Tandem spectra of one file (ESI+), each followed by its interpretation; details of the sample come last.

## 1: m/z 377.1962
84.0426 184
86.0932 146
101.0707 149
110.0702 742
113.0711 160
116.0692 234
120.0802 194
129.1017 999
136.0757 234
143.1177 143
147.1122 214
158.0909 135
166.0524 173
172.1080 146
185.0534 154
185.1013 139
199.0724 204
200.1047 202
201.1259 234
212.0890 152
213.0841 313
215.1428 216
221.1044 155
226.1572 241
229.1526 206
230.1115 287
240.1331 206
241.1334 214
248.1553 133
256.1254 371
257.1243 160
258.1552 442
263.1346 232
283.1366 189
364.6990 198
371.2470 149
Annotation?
Mass differences fit C6H10O5 to 215.1428. By mass alone: 158.0909 C6H12N3O2+, 143.1177 C7H15N2O+, 136.0757 C8H10NO+, 129.1017 C6H13N2O+, 120.0802 C8H10N+, 116.0692 C5H10NO2+, 113.0711 C5H9N2O+, 110.0702 C5H8N3+, 101.0707 C4H9N2O+. Formula: undetermined. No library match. Elutes at 2.9 min.

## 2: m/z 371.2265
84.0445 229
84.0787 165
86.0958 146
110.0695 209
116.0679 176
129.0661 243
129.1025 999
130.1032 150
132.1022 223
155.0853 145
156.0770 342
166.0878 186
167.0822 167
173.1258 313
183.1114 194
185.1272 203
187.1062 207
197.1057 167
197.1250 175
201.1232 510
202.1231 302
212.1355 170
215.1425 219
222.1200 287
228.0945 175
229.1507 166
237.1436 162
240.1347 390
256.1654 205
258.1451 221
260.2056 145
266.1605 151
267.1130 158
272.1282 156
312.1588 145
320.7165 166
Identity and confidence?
Best ion formula, uncertain: C17H31N4O5+. A better scan would help confirm this. Elutes at 2.9 min.

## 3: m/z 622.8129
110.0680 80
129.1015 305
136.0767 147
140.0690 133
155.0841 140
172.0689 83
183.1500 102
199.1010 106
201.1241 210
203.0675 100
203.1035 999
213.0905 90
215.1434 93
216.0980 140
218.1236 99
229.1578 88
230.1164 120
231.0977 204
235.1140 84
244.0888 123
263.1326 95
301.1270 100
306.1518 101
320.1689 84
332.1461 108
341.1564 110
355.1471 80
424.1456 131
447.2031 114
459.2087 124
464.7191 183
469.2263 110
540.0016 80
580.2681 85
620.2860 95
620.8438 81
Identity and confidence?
By mass alone: 155.0841 C12H11+. Formula: undetermined. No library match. Elutes at 3.0 min.

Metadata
Organism: Homo sapiens
Instrument: maXis
Material: sputum
Method: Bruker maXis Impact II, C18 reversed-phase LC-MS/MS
Clinical group: cystic fibrosis
Extract: ethyl acetate and methanol
Project: Longitudinal CF Sputum Samples
MassIVE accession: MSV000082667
